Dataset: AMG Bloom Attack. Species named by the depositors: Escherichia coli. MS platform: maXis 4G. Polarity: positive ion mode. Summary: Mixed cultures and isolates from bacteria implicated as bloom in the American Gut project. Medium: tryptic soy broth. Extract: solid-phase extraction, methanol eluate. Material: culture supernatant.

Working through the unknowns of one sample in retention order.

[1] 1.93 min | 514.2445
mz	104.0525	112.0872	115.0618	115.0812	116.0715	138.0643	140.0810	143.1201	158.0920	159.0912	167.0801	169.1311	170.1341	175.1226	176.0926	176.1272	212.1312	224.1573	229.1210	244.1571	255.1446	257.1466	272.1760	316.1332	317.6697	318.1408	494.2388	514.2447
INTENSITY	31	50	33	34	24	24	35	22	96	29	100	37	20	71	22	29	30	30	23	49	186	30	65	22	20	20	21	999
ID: Neutral losses: HF to 494.2388. Small ions: 116.0715 C5H10NO2+. No confident formula. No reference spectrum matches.

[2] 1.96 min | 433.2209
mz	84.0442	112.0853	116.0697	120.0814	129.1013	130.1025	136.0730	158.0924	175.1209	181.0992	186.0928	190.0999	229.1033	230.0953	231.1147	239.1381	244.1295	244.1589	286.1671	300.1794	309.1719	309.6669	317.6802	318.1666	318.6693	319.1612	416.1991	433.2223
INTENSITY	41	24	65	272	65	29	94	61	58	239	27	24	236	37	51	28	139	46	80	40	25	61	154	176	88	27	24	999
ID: Small ions: 116.0697 C5H10NO2+. No confident formula. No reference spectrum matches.

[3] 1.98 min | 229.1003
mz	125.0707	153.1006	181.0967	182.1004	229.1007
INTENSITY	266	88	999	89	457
annotation	C6H9N2O+	C8H13N2O+	C9H13N2O2+	-	C10H17N2O2S+ (precursor)
ID: Tentatively cyclo(methionylpropyl), CSCCC1NC(=O)C2CCCN2C1=O or a related isomer (C10H16N2O2S, [M+H]+).
Candidates for C10H16N2O2S [M+H]+, with the chance of each: cyclo(methionylpropyl), CSCCC1NC(=O)C2CCCN2C1=O: 0.60 | none of these: 0.40

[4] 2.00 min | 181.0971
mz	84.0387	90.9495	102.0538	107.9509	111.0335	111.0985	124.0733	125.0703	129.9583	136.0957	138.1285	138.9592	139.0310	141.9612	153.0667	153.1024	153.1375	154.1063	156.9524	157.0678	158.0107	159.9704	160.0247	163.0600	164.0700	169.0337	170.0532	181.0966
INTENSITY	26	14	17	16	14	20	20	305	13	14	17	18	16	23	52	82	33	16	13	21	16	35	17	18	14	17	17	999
annotation	-	-	C4H8NO2+	-	-	-	-	C6H9N2O+	-	-	-	-	-	-	C7H9N2O2+	C8H13N2O+	-	-	-	-	-	-	-	-	C9H10NO2+	-	-	C9H13N2O2+ (precursor)
ID: Tentative composition C9H13N2O2+. May be an in-source fragment.

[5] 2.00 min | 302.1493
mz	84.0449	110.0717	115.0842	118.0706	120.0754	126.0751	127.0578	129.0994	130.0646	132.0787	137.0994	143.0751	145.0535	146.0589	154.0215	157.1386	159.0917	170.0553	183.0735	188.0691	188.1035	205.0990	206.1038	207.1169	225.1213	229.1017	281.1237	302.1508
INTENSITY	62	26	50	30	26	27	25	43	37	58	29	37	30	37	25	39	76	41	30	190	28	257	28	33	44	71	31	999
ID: Tentative composition C16H20N3O3+. A better scan would help confirm this.

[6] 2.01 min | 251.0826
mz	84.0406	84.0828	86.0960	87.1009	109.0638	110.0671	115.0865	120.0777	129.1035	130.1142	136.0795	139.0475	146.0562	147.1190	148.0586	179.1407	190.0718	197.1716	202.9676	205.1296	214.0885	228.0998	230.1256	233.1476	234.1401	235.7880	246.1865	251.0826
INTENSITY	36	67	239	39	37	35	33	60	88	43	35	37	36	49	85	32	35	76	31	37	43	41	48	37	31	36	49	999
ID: Composition C10H16N2NaO2S+; not identified further. Another ion of the same compound would help confirm this.

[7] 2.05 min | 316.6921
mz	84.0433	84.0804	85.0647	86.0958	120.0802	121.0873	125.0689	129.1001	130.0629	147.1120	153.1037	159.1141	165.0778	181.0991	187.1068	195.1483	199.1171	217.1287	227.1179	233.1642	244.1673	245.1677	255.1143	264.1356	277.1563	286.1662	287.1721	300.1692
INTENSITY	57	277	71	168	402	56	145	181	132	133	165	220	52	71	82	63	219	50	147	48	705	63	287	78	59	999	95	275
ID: Small ions: 86.0958 C5H12N+, 84.0804 C5H10N+. No confident formula. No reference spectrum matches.

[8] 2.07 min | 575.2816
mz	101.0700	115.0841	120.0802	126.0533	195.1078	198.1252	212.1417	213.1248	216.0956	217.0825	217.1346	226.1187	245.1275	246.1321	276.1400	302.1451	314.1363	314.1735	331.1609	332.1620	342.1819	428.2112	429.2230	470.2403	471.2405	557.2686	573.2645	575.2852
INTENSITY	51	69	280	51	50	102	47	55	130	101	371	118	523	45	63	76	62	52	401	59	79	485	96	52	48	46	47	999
annotation	C4H9N2O+	-	C8H10N+	-	C5H15N4O4+	-	C15H18N+	-	-	-	C13H17N2O+	C10H16N3O3+	C14H17N2O2+	-	C19H18NO+	C11H20N5O5+	-	-	-	-	-	-	C21H29N6O4+	C24H32N5O5+	C21H35N4O8+	C27H37N6O7+	-	C27H39N6O8+ (precursor)
ID: Likely NC(=O)CCC(NC(=O)C1CCCN1C(=O)C1CCCN1C(=O)C(N)Cc1ccccc1)C(=O)NC(CO)C(=O)O or a close isomer (C27H38N6O8, [M+H]+). Likely class: Polypeptides.
Candidates for C27H38N6O8 [M+H]+, with the chance of each: NC(=O)CCC(NC(=O)C1CCCN1C(=O)C1CCCN1C(=O)C(N)Cc1ccccc1)C(=O)NC(CO)C(=O)O: 0.74 | none of these: 0.26

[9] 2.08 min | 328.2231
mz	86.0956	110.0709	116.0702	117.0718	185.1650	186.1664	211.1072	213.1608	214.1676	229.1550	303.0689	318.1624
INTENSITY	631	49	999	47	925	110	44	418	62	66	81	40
annotation	C5H12N+	C5H8N3+	C5H10NO2+	-	C10H21N2O+	-	C10H15N2O3+	C11H21N2O2+	-	C11H21N2O3+	-	-
ID: Tentatively Leu-Val-Pro, CC(C)CC(N)C(=O)NC(C(=O)N1CCCC1C(=O)O)C(C)C or a related isomer (C16H29N3O4, [M+H]+). Likely class: Carboxylic acids and derivatives.
Candidates for C16H29N3O4 [M+H]+, with the chance of each: Ile-Val-Pro, CCC(C)C(N)C(=O)NC(C(=O)N1CCCC1C(=O)O)C(C)C: 0.10 | Val-Ile-Pro, CCC(C)C(NC(=O)C(N)C(C)C)C(=O)N1CCCC1C(=O)O: 0.08 | Leu-Val-Pro, CC(C)CC(N)C(=O)NC(C(=O)N1CCCC1C(=O)O)C(C)C: 0.06 | Val-Leu-Pro, CC(C)CC(NC(=O)C(N)C(C)C)C(=O)N1CCCC1C(=O)O: 0.04 | none of these: 0.72

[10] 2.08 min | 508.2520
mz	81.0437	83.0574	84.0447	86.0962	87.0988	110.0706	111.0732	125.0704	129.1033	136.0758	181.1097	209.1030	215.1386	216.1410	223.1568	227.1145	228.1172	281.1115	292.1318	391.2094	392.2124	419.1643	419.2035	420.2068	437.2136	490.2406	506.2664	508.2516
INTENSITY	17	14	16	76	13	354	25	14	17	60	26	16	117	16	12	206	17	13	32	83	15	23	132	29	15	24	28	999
annotation	C4H5N2+	-	C4H6NO+	C5H12N+	-	C5H8N3+	-	-	C6H13N2O+	C8H10NO+	-	-	C10H19N2O3+	-	-	C9H15N4O3+	-	-	-	C18H27N6O4+	-	C18H23N6O6+	C19H27N6O5+	-	C19H29N6O6+	C22H32N7O6+	-	C22H34N7O7+ (precursor)
ID: Tentative composition C22H34N7O7+.

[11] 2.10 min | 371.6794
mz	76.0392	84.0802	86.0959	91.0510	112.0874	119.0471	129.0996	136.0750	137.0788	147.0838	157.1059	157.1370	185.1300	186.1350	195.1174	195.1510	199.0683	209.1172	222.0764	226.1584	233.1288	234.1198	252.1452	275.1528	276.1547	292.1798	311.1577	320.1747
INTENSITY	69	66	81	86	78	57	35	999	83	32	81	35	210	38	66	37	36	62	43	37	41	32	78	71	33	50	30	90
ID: Small ions: 86.0959 C5H12N+, 84.0802 C5H10N+, 76.0392 C2H6NO2+. No confident formula. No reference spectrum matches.

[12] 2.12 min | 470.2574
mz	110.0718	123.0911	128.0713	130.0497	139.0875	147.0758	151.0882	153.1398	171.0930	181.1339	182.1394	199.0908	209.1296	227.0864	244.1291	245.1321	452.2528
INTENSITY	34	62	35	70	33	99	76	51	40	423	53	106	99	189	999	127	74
annotation	-	C7H11N2+	-	C5H8NO3+	-	C5H11N2O3+	-	C9H17N2+	-	C10H17N2O+	-	-	C11H17N2O2+	-	C10H18N3O4+	-	C21H34N5O6+
ID: Tentative composition C21H36N5O7+. Another ion of the same compound would help confirm this.

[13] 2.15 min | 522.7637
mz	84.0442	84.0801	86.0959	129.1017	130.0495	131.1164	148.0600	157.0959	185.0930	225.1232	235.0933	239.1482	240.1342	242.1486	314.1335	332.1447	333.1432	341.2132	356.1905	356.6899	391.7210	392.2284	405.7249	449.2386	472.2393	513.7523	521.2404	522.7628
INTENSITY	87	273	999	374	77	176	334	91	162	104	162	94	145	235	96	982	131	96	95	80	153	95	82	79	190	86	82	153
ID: Small ions: 86.0959 C5H12N+, 84.0801 C5H10N+. No confident formula. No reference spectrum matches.

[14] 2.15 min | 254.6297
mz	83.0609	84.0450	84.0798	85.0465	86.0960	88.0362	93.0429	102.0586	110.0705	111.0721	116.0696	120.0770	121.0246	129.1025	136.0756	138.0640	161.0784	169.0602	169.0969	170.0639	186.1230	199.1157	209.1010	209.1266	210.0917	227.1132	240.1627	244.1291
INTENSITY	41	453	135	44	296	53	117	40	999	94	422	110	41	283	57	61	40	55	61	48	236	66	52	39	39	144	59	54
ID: No confident formula. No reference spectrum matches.

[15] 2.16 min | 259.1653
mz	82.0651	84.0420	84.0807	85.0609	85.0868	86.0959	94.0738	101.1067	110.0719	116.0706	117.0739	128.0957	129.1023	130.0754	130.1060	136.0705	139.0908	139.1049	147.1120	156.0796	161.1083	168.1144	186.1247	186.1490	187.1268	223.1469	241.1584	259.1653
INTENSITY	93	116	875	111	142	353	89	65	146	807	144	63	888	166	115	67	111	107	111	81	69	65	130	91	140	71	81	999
annotation	C5H8N+	-	C5H10N+	-	-	C5H12N+	-	C5H13N2+	-	C5H10NO2+	-	-	C6H13N2O+	-	-	-	-	-	C6H15N2O2+	C11H10N+	C10H13N2+	-	-	C10H20NO2+	-	-	-	C12H23N2O4+ (precursor)
ID: Likely formula C12H22N2O4 ([M+H]+, ion C12H23N2O4+). Likely class: Carboxylic acids and derivatives.
Candidates for C12H22N2O4 [M+H]+, with the chance of each: N6-Cyclopentyloxycarbon-yl-lysine (Cyc), NC(CCCCNC(=O)OC1CCCC1)C(=O)O: 0.38 | 6,10-diamino-2,3-dimethyl-4,5-dioxodecanoic acid, CC(C(=O)O)C(C)C(=O)C(=O)C(N)CCCCN: 0.03 | none of these: 0.59

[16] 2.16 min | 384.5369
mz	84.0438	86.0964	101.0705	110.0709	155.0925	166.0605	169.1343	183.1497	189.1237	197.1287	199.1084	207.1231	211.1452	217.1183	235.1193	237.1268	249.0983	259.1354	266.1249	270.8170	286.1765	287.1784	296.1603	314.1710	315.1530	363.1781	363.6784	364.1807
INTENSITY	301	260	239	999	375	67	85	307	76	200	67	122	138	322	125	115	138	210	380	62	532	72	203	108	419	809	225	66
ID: Small ions: 101.0705 C4H9N2O+, 86.0964 C5H12N+. No confident formula. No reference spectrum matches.

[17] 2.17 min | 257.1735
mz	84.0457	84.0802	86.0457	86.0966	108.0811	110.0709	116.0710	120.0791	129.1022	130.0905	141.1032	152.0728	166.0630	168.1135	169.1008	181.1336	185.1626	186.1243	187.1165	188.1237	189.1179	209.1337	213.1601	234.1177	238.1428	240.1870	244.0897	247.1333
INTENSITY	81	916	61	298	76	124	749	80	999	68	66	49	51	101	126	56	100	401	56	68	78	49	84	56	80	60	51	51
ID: Small ions: 108.0811 C7H10N+, 86.0966 C5H12N+, 84.0802 C5H10N+. No confident formula. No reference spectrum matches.

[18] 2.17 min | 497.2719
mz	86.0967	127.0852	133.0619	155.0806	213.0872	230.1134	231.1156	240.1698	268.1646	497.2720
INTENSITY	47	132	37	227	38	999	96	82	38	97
annotation	C5H12N+	C6H11N2O+	-	C7H11N2O2+	-	C9H16N3O4+	-	C12H22N3O2+	-	C22H37N6O7+ (precursor)
ID: Tentatively CCC(C)C(NC(=O)C1CCCN1C(=O)CN)C(=O)N1CCCC1C(=O)NC(CC(N)=O)C(=O)O or a related isomer (C22H36N6O7, [M+H]+). Likely class: Polypeptides.
Candidates for C22H36N6O7 [M+H]+, with the chance of each: CCC(C)C(NC(=O)C1CCCN1C(=O)CN)C(=O)N1CCCC1C(=O)NC(CC(N)=O)C(=O)O: 0.30 | CC(C)CC(NC(=O)C1CCCN1C(=O)CN)C(=O)N1CCCC1C(=O)NC(CC(N)=O)C(=O)O (in silico): 0.10 | none of these: 0.60

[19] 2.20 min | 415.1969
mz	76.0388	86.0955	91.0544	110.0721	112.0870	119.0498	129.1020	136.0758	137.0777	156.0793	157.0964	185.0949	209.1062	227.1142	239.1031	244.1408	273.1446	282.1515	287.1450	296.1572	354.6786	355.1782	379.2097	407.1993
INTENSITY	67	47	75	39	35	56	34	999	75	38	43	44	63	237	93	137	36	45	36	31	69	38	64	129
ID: Small ions: 91.0544 C7H7+, 76.0388 C2H6NO2+. Tentative formulas, best first: C21H27N4O5+ 0.10. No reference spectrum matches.
